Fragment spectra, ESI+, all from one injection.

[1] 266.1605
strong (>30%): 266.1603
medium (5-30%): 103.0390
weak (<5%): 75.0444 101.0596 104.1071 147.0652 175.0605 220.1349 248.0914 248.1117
Mass differences fit C6H10O5 to 104.1071. Low-mass fragments fit 147.0652 C6H11O4+, 104.1071 C5H14NO+, 103.0390 C4H7O3+, 101.0596 C5H9O2+, 75.0444 C3H7O2+. Candidate ion formulas, none certain: C11H24NO6+, score 0.09. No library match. Elutes at 0.7 min.

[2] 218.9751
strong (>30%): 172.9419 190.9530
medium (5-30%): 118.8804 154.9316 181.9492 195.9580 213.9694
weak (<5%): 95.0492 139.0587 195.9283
Reads as inorganic or metal-containing ion. Confidence 0.80. Elutes at 0.7 min.

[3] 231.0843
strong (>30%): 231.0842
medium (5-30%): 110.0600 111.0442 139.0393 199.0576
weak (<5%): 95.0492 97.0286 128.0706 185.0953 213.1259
Mass differences fit CH4O to 199.0576. Low-mass fragments fit 128.0706 C6H10NO2+, 110.0600 C6H8NO+, 95.0492 C6H7O+. No confident formula. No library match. Elutes at 0.9 min.

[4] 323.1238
strong (>30%): 323.1250 [C15H19N2O6+ precursor]
medium (5-30%): 85.0286 [C4H5O2+] 261.1249 277.1174 305.1134 [C15H17N2O5+ (loss of H2O)] 305.1490 306.0973 [C15H16NO6+ (loss of NH3)]
weak (<5%): 99.0443 [C5H7O2+] 279.1357 287.1025 [C15H15N2O4+ (loss of 2 H2O)]
C15H19N2O6+; most likely C15H18N2O6 as [M+H]+. No structure assigned. This scan alone may not settle the call. Confidence 0.77. Elutes at 1.2 min.

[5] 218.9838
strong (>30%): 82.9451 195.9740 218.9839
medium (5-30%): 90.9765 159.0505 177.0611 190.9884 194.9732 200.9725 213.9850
Reads as inorganic or metal-containing ion. This scan alone may not settle the call. Confidence 0.78. Elutes at 0.6 min.

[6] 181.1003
strong (>30%): 146.0632 [C6H12NOS+ (loss of H2O + NH3)] 164.0738 [C6H14NO2S+ (loss of NH3)]
medium (5-30%): 96.9952 111.9683 120.0475 [C4H10NOS+ (loss of C2H7NO)] 138.0582 [C4H12NO2S+ (loss of C2H5N)] 145.0792 [C6H13N2S+ (loss of 2 H2O)] 181.1003 [C6H17N2O2S+ precursor]
weak (<5%): 129.9790 163.0898 [C6H15N2OS+ (loss of H2O)]
C6H17N2O2S+; most likely C6H16N2O2S as [M+H]+. No structure assigned. Confidence 0.76. Elutes at 0.6 min.

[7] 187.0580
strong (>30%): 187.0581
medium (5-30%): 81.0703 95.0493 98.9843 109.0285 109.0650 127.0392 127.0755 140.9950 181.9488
Tentative composition C6H12NaO5+. This scan alone may not settle the call. Elutes at 0.7 min.

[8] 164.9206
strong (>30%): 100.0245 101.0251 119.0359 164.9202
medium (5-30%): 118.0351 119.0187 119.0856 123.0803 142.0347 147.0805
No confident formula. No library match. Elutes at 0.7 min.

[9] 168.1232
strong (>30%): 89.0598 [C4H9O2+ (loss of C2H9NO2)] 151.0966 [C6H15O4+ (loss of NH3)]
medium (5-30%): 84.9598 107.0703 [C4H11O3+ (loss of C2H7NO)] 126.0551 133.0860
weak (<5%): 102.9706 150.0549
[M+NH4]+ of C6H14O4, probably Triethylene glycol, OCCOCCOCCO. Class: Organooxygen compounds. Confidence 0.80. Elutes at 1.0 min.
Candidates for C6H14O4 [M+NH4]+, with the chance of each: Triethylene glycol, OCCOCCOCCO, p=0.80 | none of these, p=0.20

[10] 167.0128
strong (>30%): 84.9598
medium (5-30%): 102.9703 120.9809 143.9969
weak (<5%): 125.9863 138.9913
Reads as inorganic or metal-containing ion. Confidence 0.80. Elutes at 0.5 min.

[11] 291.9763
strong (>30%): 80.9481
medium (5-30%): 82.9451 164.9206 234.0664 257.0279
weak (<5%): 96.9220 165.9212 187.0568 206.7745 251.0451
Reads as inorganic or metal-containing ion. Confidence 0.80. Elutes at 0.6 min.

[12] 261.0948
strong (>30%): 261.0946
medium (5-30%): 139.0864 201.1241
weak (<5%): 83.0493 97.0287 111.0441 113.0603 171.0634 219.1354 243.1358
Tentative composition C9H18NaO7+. This scan alone may not settle the call. Elutes at 0.9 min.

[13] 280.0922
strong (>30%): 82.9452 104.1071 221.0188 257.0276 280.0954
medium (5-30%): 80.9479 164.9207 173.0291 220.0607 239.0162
Mass differences fit C3H9N to 221.0188. No confident formula. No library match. Elutes at 0.6 min.

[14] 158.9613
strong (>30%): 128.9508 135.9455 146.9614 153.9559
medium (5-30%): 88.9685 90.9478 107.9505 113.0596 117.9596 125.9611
Reads as inorganic or metal-containing ion. Confidence 0.80. Elutes at 0.5 min.

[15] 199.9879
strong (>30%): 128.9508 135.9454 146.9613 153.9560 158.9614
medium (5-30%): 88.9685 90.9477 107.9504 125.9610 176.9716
Reads as inorganic or metal-containing ion. Confidence 0.80. Elutes at 0.5 min.

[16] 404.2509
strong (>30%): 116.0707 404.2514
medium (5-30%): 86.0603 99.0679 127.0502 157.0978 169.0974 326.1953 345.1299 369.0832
Low-mass fragments fit 169.0974 C8H13N2O2+, 127.0502 C5H7N2O2+, 116.0707 C5H10NO2+, 86.0603 C4H8NO+. No confident formula. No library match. Elutes at 1.0 min.

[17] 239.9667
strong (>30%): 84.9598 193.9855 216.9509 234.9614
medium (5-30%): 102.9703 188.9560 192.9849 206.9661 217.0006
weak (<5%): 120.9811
Reads as inorganic or metal-containing ion. Confidence 0.80. Elutes at 0.6 min.

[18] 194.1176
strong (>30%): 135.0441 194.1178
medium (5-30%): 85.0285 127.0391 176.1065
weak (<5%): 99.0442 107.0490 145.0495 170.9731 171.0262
Mass differences fit H2O to 176.1065, C3H9N to 135.0441. Low-mass fragments fit 107.0490 C7H7O+, 99.0442 C5H7O2+, 85.0285 C4H5O2+. No confident formula. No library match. Elutes at 1.1 min.

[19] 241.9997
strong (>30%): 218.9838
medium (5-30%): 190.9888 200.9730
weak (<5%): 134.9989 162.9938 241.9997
Reads as inorganic or metal-containing ion. Confidence 0.80. Elutes at 0.6 min.

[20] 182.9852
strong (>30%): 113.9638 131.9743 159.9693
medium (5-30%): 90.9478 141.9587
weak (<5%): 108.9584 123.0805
Reads as inorganic or metal-containing ion. Confidence 0.80. Elutes at 0.5 min.

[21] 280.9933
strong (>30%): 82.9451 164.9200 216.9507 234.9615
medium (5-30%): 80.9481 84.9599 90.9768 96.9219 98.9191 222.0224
Reads as inorganic or metal-containing ion. Confidence 0.80. Elutes at 0.6 min.

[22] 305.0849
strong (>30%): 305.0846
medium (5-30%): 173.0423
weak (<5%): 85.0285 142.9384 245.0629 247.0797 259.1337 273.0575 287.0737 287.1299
Mass differences fit H2O to 287.0737, C2H4O2 to 245.0629, C5H8O4 to 173.0423. Low-mass fragments fit 85.0285 C4H5O2+. Candidate ion formulas, none certain: C16H17O4S+, score 0.48; C10H18NaO9+, score 0.44. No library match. Elutes at 0.7 min.

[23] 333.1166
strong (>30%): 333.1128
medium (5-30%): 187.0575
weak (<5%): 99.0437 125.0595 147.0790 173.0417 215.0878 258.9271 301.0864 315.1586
Low-mass fragments fit 125.0595 C7H9O2+, 99.0437 C5H7O2+. No confident formula. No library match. Elutes at 0.7 min.

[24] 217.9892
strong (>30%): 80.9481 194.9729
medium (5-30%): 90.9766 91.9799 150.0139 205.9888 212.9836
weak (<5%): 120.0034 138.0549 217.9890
Reads as inorganic or metal-containing ion. Confidence 0.80. Elutes at 0.6 min.

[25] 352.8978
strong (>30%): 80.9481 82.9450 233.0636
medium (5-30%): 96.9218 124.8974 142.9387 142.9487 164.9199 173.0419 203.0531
Reads as inorganic or metal-containing ion. Confidence 0.80. Elutes at 0.6 min.

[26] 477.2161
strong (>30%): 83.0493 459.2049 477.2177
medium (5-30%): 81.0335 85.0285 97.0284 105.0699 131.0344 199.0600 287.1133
Mass differences fit H2O to 459.2049. Low-mass fragments fit 131.0344 C5H7O4+, 105.0699 C8H9+, 97.0284 C5H5O2+, 85.0285 C4H5O2+, 83.0493 C5H7O+, 81.0335 C5H5O+. Candidate ion formulas, none certain: C23H33N4O5S+, score 0.09; C22H37O9S+, score 0.09. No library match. Elutes at 0.9 min.

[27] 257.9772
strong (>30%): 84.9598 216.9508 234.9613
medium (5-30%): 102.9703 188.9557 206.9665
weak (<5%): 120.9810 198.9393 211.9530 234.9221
Reads as inorganic or metal-containing ion. Confidence 0.80. Elutes at 0.6 min.

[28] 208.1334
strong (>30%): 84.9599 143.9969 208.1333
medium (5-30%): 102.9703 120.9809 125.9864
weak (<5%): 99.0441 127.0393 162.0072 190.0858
Tentative composition C12H18NO2+. Some main peaks are unassigned, so the spectrum may be mixed. Elutes at 1.2 min.

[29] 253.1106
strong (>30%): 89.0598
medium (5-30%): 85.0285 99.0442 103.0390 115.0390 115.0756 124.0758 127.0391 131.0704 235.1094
Low-mass fragments fit 131.0704 C6H11O3+, 124.0758 C7H10NO+, 115.0756 C6H11O2+, 103.0390 C4H7O3+, 89.0598 C4H9O2+. Often a marker: 89.0598 (polyethylene glycol unit); isomers are possible. Candidate ion formulas, none certain: C10H21O5S+, score 0.22. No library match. Elutes at 0.9 min.

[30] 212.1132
strong (>30%): 85.0285 [C4H5O2+] 127.0391 [C6H7O3+ (loss of CH11NO3)] 145.0496 [C6H9O4+ (loss of CH9NO2)]
medium (5-30%): 97.0285 [C5H5O2+] 99.0441 [C5H7O2+] 163.0603 [C6H11O5+ (loss of CH7NO)] 180.0868 [C6H14NO5+ (loss of CH4O)]
weak (<5%): 126.0916 194.0813
Tentatively Methyl beta-galactoside, COC1OC(CO)C(O)C(O)C1O or a related isomer (C7H14O6, [M+NH4]+). Class: Organooxygen compounds. Confidence 0.50. Elutes at 0.9 min.
Candidates for C7H14O6 [M+NH4]+, with the chance of each: Methyl beta-galactoside, COC1OC(CO)C(O)C(O)C1O, p=0.50 | 1-(5-hydroxy-4-methoxy-1,3-dioxan-2-yl)ethane-1,2-diol, COC1OC(C(O)CO)OCC1O, p=0.11 | none of these, p=0.39

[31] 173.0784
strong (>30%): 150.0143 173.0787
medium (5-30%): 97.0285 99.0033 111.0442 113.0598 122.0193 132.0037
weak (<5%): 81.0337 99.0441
Tentative composition C6H14NaO4+. Elutes at 1.1 min.

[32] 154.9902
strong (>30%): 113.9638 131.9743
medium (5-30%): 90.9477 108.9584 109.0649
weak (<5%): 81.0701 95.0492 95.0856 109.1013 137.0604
Reads as iron adduct ion (FeC4H7N2O+). Confidence 0.92. Elutes at 0.5 min.

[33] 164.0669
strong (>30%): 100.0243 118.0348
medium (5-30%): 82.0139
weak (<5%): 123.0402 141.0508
Reads as magnesium adduct ion (MgC6H10N3O+). Confidence 0.56. Elutes at 0.6 min.

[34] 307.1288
strong (>30%): 307.1300 [C15H19N2O5+ precursor]
medium (5-30%): 263.1755
weak (<5%): 83.0493 [C5H7O+] 85.0286 [C4H5O2+] 162.0911 [C10H12NO+] 177.1026 [C10H13N2O+] 245.1288 [C14H17N2O2+ (loss of CH2O3)] 261.1230 [C14H17N2O3+ (loss of CH2O2)] 263.1410 289.1189 [C15H17N2O4+ (loss of H2O)]
Ion formula C15H19N2O5+; adduct and structure open. This scan alone may not settle the call. Confidence 0.96. Elutes at 1.1 min.

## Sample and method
Source given for the study: environmental samples
MS platform: Q Exactive
Study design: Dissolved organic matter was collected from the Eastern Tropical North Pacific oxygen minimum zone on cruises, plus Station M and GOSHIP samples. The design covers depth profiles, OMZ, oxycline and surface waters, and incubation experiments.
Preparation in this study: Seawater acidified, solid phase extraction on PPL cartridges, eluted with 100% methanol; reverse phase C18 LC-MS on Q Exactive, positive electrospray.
Extract: solid phase extraction (PPL), methanol
Material: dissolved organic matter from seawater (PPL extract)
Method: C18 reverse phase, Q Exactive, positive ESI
Title: Lab ETNP 2017 and 2018
